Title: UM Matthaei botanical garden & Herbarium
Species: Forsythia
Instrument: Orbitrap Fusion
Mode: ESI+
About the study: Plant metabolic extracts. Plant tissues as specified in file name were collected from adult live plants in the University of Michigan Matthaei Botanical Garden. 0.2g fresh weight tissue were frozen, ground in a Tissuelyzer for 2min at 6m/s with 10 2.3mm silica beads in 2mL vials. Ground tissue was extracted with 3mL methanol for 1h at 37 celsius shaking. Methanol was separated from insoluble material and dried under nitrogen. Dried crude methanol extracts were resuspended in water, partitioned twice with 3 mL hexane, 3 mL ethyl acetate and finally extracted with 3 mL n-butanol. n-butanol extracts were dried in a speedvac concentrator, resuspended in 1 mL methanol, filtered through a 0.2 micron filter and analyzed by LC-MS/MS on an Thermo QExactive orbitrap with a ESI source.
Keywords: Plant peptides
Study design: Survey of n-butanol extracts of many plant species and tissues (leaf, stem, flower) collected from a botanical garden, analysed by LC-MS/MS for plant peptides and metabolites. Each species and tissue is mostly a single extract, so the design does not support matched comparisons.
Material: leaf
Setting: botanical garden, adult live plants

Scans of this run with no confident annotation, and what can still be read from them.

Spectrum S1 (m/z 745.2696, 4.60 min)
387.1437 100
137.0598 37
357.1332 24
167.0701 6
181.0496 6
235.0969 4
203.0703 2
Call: Tentative formulas, best first: C37H45O16+ 0.72. The first would be C37H44O16 as [M+H]+. Assuming C37H45O16+: main product ions: 387.1437 C21H23O7+, 357.1332 C20H21O6+, 181.0496 C9H9O4+, 167.0701 C9H11O3+, 137.0598 C8H9O2+. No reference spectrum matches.

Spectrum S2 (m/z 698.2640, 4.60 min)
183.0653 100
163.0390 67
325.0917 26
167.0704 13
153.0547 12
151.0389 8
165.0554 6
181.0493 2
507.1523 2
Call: Fragments with one fitting formula: 153.0547 C8H9O3+. Tentative formulas, best first: C32H44NO16+ 0.15. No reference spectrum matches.

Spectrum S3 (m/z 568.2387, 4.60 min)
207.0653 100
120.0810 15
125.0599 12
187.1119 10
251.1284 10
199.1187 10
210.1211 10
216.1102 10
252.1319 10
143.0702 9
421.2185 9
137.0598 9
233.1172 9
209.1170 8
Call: Ion formula probably C27H38NO12+.
Peaks: 125.0599: C7H9O2+ | 137.0598: C8H9O2+ | 143.0702: C7H11O3+ | 187.1119: C13H15O+ | 207.0653: C11H11O4+ | 209.1170: C12H17O3+ | 233.1172: C14H17O3+ | 251.1284: C14H19O4+

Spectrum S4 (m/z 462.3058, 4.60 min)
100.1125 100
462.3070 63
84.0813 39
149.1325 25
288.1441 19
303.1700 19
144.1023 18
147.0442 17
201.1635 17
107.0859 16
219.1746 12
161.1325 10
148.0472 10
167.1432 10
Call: Ion formula probably C23H44NO8+. A better scan would help confirm this.
Peaks: 107.0859: C8H11+ | 147.0442: C9H7O2+ | 149.1325: C11H17+ | 161.1325: C12H17+ | 167.1432: C11H19O+ | 201.1635: C15H21+ | 219.1746: C15H23O+ | 288.1441: C13H22NO6+ | 462.3070: C23H44NO8+ precursor

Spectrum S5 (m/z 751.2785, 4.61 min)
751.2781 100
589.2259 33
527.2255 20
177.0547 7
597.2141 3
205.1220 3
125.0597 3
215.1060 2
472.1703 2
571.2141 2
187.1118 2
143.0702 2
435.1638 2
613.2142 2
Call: C34H48NaO17+; most likely C34H48O17 as [M+Na]+. No structure assigned.
Peaks: 125.0597: C7H9O2+ | 143.0702: C7H11O3+ | 177.0547: C10H9O3+ | 187.1118: C13H15O+ | 205.1220: C13H17O2+ | 435.1638: C20H28NaO9+ | 527.2255: C27H36NaO9+ | 589.2259: C28H38NaO12+ | 751.2781: C34H48NaO17+ precursor

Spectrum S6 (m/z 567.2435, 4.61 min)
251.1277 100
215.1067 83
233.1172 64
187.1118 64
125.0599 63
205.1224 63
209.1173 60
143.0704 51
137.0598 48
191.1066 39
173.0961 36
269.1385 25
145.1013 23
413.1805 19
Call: C28H39O12+; most likely C28H38O12 as [M+H]+. No structure assigned.
Peaks: 125.0599: C7H9O2+ | 137.0598: C8H9O2+ | 143.0704: C7H11O3+ | 145.1013: C11H13+ | 173.0961: C12H13O+ | 187.1118: C13H15O+ | 191.1066: C12H15O2+ | 205.1224: C13H17O2+ | 209.1173: C12H17O3+ | 215.1067: C14H15O2+ | 233.1172: C14H17O3+ | 251.1277: C14H19O4+ | 269.1385: C14H21O5+ | 413.1805: C20H29O9+

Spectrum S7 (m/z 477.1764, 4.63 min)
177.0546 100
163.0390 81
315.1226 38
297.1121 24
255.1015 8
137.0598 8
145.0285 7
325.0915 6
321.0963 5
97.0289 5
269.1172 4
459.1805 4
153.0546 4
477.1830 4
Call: Ion formula probably C24H29O10+.
Peaks: 97.0289: C5H5O2+ | 137.0598: C8H9O2+ | 145.0285: C9H5O2+ | 163.0390: C9H7O3+ | 177.0546: C10H9O3+ | 255.1015: C16H15O3+ | 269.1172: C17H17O3+ | 297.1121: C18H17O4+ | 315.1226: C18H19O5+

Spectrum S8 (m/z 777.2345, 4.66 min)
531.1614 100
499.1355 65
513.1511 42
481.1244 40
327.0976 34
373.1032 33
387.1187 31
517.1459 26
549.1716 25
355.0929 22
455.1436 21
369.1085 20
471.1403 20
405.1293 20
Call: No formula scored well. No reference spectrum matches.

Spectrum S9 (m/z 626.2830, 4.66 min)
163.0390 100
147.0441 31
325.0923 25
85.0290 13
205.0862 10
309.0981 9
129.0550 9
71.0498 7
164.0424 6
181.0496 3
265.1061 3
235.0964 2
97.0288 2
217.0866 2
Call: Ion formula probably C30H44NO13+. A better scan would help confirm this.
Peaks: 71.0498: C4H7O+ | 85.0290: C4H5O2+ | 129.0550: C6H9O3+ | 147.0441: C9H7O2+ | 163.0390: C9H7O3+ | 205.0862: C12H13O3+ | 309.0981: C15H17O7+ | 325.0923: C15H17O8+

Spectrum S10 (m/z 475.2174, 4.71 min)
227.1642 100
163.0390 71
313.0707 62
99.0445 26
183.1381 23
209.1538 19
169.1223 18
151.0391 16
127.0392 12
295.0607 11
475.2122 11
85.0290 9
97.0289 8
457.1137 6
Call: C22H35O11+; most likely C22H34O11 as [M+H]+. No structure assigned. A better scan would help confirm this.
Peaks: 85.0290: C4H5O2+ | 97.0289: C5H5O2+ | 99.0445: C5H7O2+ | 127.0392: C6H7O3+ | 151.0391: C8H7O3+ | 163.0390: C9H7O3+ | 169.1223: C10H17O2+ | 183.1381: C11H19O2+ | 209.1538: C13H21O2+ | 227.1642: C13H23O3+

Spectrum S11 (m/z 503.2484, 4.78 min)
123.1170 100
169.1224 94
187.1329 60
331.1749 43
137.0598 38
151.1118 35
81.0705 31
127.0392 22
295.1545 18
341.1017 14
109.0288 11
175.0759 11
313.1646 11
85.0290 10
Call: C24H39O11+; most likely C24H38O11 as [M+H]+. No structure assigned.
Peaks: 81.0705: C6H9+ | 85.0290: C4H5O2+ | 109.0288: C6H5O2+ | 123.1170: C9H15+ | 127.0392: C6H7O3+ | 137.0598: C8H9O2+ | 151.1118: C10H15O+ | 169.1224: C10H17O2+ | 175.0759: C11H11O2+ | 187.1329: C10H19O3+ | 295.1545: C16H23O5+ | 313.1646: C16H25O6+ | 331.1749: C16H27O7+

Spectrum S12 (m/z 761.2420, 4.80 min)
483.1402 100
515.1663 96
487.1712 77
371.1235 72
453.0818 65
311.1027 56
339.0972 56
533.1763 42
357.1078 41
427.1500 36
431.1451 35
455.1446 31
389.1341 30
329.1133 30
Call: No formula scored well. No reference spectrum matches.

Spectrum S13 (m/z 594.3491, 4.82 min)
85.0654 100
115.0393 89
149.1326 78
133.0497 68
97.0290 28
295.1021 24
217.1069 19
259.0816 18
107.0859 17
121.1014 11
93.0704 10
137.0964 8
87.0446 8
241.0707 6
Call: Ion formula probably C28H52NO12+.
Peaks: 85.0654: C5H9O+ | 87.0446: C4H7O2+ | 93.0704: C7H9+ | 97.0290: C5H5O2+ | 107.0859: C8H11+ | 115.0393: C5H7O3+ | 121.1014: C9H13+ | 133.0497: C5H9O4+ | 137.0964: C9H13O+ | 149.1326: C11H17+ | 217.1069: C10H17O5+ | 241.0707: C11H13O6+ | 259.0816: C11H15O7+ | 295.1021: C11H19O9+

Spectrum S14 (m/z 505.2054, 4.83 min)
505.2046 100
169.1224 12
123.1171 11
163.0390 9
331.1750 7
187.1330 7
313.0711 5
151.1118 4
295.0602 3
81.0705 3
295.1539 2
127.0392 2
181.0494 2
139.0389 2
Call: Fragments with one fitting formula: 127.0392 C6H7O3+, 123.1171 C9H15+, 81.0705 C6H9+. No formula scored well. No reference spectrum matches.

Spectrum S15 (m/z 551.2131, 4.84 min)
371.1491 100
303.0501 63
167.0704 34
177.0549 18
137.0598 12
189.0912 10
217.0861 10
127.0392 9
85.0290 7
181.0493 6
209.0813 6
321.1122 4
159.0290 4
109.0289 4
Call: Ion formula probably C27H35O12+.
Peaks: 85.0290: C4H5O2+ | 109.0289: C6H5O2+ | 127.0392: C6H7O3+ | 137.0598: C8H9O2+ | 159.0290: C6H7O5+ | 167.0704: C9H11O3+ | 177.0549: C10H9O3+ | 181.0493: C9H9O4+ | 189.0912: C12H13O2+ | 209.0813: C11H13O4+ | 217.0861: C13H13O3+ | 303.0501: C15H11O7+ | 371.1491: C21H23O6+

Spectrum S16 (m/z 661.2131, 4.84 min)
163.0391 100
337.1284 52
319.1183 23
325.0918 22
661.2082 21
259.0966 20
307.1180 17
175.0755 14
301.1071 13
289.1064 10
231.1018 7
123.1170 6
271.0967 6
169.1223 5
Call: Ion formula probably C32H37O15+.
Peaks: 123.1170: C9H15+ | 163.0391: C9H7O3+ | 169.1223: C10H17O2+ | 175.0755: C11H11O2+ | 231.1018: C14H15O3+ | 259.0966: C15H15O4+ | 271.0967: C16H15O4+ | 301.1071: C17H17O5+ | 307.1180: C16H19O6+ | 319.1183: C17H19O6+ | 325.0918: C15H17O8+ | 337.1284: C17H21O7+ | 661.2082: C32H37O15+ precursor

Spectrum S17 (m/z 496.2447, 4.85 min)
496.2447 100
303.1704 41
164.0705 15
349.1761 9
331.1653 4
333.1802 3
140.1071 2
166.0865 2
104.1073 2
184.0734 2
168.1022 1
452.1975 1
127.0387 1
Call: C27H34N3O6+; most likely C27H33N3O6 as [M+H]+. No structure assigned.
Ranked candidates for C27H33N3O6 [M+H]+: NC(Cc1ccccc1)C(=O)NC(COC(=O)c1ccccc1)C(=O)NC(C(=O)O)C1CCCCC1, p=10% | CC(C)CC1NC(=O)C(C)OC(=O)C(Cc2ccccc2)NC(=O)C(Cc2ccc(O)cc2)NC1=O (in silico), p=3% | none of these, p=87%
Peaks: 104.1073: C5H14NO+ | 140.1071: C8H14NO+ | 164.0705: C9H10NO2+ | 166.0865: C9H12NO2+ | 303.1704: C17H23N2O3+ | 331.1653: C18H23N2O4+ | 349.1761: C18H25N2O5+ | 496.2447: C27H34N3O6+ precursor

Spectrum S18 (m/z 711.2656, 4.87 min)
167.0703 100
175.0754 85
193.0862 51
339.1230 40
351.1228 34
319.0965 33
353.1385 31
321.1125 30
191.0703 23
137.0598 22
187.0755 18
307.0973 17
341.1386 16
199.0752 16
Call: Ion formula probably C37H43O14+.
Peaks: 137.0598: C8H9O2+ | 167.0703: C9H11O3+ | 175.0754: C11H11O2+ | 187.0755: C12H11O2+ | 191.0703: C11H11O3+ | 193.0862: C11H13O3+ | 199.0752: C13H11O2+ | 307.0973: C19H15O4+ | 319.0965: C20H15O4+ | 321.1125: C20H17O4+ | 339.1230: C20H19O5+ | 341.1386: C20H21O5+ | 351.1228: C21H19O5+ | 353.1385: C21H21O5+

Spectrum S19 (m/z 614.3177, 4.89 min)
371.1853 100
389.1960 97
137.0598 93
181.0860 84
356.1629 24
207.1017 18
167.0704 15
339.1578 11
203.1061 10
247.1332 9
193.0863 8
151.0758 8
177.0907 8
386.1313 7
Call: C30H48NO12+; most likely C30H44O12 as [M+NH4]+. No structure assigned.
Ranked candidates for C30H44O12 [M+NH4]+: CCCC(=O)OC1CC(C)=CC2OC(O)C3(C)OC23C(OC(C)=O)C2C(C)C(O)CC(OC(C)=O)C2(C)C1OC(C)=O, p=29% | CCCC(=O)OC1CC(C)=CC2OC(=O)C(C)C2(O)C(OC(C)=O)C2C(C)C(O)CC(OC(C)=O)C2(C)C1OC(C)=O, p=29% | none of these, p=42%
Peaks: 137.0598: C8H9O2+ | 151.0758: C9H11O2+ | 167.0704: C9H11O3+ | 177.0907: C11H13O2+ | 181.0860: C10H13O3+ | 193.0863: C11H13O3+ | 207.1017: C12H15O3+ | 247.1332: C15H19O3+ | 386.1313: C13H24NO12+ | 389.1960: C22H29O6+

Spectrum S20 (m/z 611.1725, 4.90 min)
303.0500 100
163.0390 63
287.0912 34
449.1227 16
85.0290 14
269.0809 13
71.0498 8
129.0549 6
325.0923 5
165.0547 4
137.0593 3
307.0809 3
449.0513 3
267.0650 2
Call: Ion formula probably C29H32NaO13+. Another ion of the same compound would help confirm this.
Peaks: 71.0498: C4H7O+ | 85.0290: C4H5O2+ | 129.0549: C6H9O3+ | 163.0390: C9H7O3+ | 165.0547: C9H9O3+ | 269.0809: C16H13O4+ | 287.0912: C16H15O5+ | 303.0500: C15H11O7+ | 325.0923: C15H17O8+ | 449.1227: C23H22NaO8+

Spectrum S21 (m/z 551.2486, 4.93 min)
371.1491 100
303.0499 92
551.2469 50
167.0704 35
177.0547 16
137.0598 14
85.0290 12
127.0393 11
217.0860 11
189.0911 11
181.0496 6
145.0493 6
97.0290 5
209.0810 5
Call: Ion formula probably C28H39O11+.
Peaks: 85.0290: C4H5O2+ | 97.0290: C5H5O2+ | 127.0393: C6H7O3+ | 137.0598: C8H9O2+ | 145.0493: C6H9O4+ | 167.0704: C9H11O3+ | 177.0547: C10H9O3+ | 181.0496: C9H9O4+ | 189.0911: C12H13O2+ | 209.0810: C11H13O4+ | 217.0860: C13H13O3+ | 303.0499: C15H11O7+ | 371.1491: C21H23O6+ | 551.2469: C28H39O11+ precursor

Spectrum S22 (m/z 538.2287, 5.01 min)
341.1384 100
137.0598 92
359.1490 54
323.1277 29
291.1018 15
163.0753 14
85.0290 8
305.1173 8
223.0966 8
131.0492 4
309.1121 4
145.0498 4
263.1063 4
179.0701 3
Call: [M+NH4]+ of C26H32O11; a weak lead is Matairesinoside, COc1cc(CC2COC(=O)C2Cc2ccc(OC3OC(CO)C(O)C(O)C3O)c(OC)c2)ccc1O or something close to it. Likely class: Lignan glycosides.
Ranked candidates for C26H32O11 [M+NH4]+: Matairesinoside, COc1cc(CC2COC(=O)C2Cc2ccc(OC3OC(CO)C(O)C(O)C3O)c(OC)c2)ccc1O, p=53% | Styraxlignolide d, COc1cc(CC2C(=O)OCC2Cc2ccc(OC3OC(CO)C(O)C(O)C3O)c(OC)c2)ccc1O, p=8% | none of these, p=39%
Peaks: 85.0290: C4H5O2+ | 131.0492: C9H7O+ | 137.0598: C8H9O2+ | 163.0753: C10H11O2+ | 223.0966: C12H15O4+ | 291.1018: C19H15O3+ | 341.1384: C20H21O5+ | 359.1490: C20H23O6+

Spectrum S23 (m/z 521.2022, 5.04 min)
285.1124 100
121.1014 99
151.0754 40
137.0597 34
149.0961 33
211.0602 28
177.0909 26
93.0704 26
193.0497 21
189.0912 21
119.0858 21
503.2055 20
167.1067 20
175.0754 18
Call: C26H33O11+; most likely C26H32O11 as [M+H]+. No structure assigned.
Peaks: 93.0704: C7H9+ | 119.0858: C9H11+ | 121.1014: C9H13+ | 137.0597: C8H9O2+ | 149.0961: C10H13O+ | 151.0754: C9H11O2+ | 167.1067: C10H15O2+ | 175.0754: C11H11O2+ | 177.0909: C11H13O2+ | 189.0912: C12H13O2+ | 193.0497: C10H9O4+ | 211.0602: C10H11O5+ | 285.1124: C17H17O4+

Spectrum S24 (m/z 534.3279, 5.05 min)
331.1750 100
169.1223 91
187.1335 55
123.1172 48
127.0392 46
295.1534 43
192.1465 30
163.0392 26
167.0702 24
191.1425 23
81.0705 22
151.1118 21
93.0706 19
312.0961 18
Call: Ion formula probably C26H48NO10+.
Peaks: 81.0705: C6H9+ | 93.0706: C7H9+ | 123.1172: C9H15+ | 127.0392: C6H7O3+ | 151.1118: C10H15O+ | 163.0392: C9H7O3+ | 167.0702: C9H11O3+ | 169.1223: C10H17O2+ | 187.1335: C10H19O3+ | 331.1750: C16H27O7+

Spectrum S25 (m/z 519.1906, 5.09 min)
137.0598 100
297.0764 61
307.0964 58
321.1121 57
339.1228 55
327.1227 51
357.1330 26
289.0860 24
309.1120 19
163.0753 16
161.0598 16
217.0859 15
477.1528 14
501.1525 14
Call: No formula scored well. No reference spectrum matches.

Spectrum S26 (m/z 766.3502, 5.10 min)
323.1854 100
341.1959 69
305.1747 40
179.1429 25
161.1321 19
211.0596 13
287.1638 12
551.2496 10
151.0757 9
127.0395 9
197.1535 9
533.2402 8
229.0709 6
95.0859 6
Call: Fragments with one fitting formula: 127.0395 C6H7O3+, 95.0859 C7H11+. No formula scored well. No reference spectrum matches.

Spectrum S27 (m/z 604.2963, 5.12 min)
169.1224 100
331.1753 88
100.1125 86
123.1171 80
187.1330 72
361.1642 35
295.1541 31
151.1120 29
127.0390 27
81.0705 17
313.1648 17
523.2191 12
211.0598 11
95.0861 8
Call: Ion formula probably C28H46NO13+.
Peaks: 81.0705: C6H9+ | 95.0861: C7H11+ | 123.1171: C9H15+ | 127.0390: C6H7O3+ | 151.1120: C10H15O+ | 169.1224: C10H17O2+ | 187.1330: C10H19O3+ | 211.0598: C10H11O5+ | 295.1541: C16H23O5+ | 313.1648: C16H25O6+ | 331.1753: C16H27O7+ | 523.2191: C26H35O11+ (loss of C2H11NO2)

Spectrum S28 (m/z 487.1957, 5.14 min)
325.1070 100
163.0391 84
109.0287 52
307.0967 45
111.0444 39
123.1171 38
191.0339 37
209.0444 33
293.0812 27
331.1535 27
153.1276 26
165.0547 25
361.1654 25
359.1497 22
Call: Tentative formulas, best first: C26H31O9+ 0.56. Assuming C26H31O9+: main product ions: 361.1654 C20H25O6+, 359.1497 C20H23O6+, 325.1070 C19H17O5+, 307.0967 C19H15O4+, 293.0812 C18H13O4+, 209.0444 C10H9O5+, 191.0339 C10H7O4+, 165.0547 C9H9O3+, 163.0391 C9H7O3+, 153.1276 C10H17O+, 123.1171 C9H15+, 111.0444 C6H7O2+, 109.0287 C6H5O2+. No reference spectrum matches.

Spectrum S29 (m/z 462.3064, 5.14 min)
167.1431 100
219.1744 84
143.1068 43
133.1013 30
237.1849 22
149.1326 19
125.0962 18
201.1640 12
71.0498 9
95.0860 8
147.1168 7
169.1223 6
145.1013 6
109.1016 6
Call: C23H44NO8+; most likely C23H40O8 as [M+NH4]+. No structure assigned.
Peaks: 71.0498: C4H7O+ | 95.0860: C7H11+ | 109.1016: C8H13+ | 125.0962: C8H13O+ | 133.1013: C10H13+ | 143.1068: C8H15O2+ | 145.1013: C11H13+ | 147.1168: C11H15+ | 149.1326: C11H17+ | 167.1431: C11H19O+ | 169.1223: C10H17O2+ | 201.1640: C15H21+ | 219.1744: C15H23O+ | 237.1849: C15H25O2+
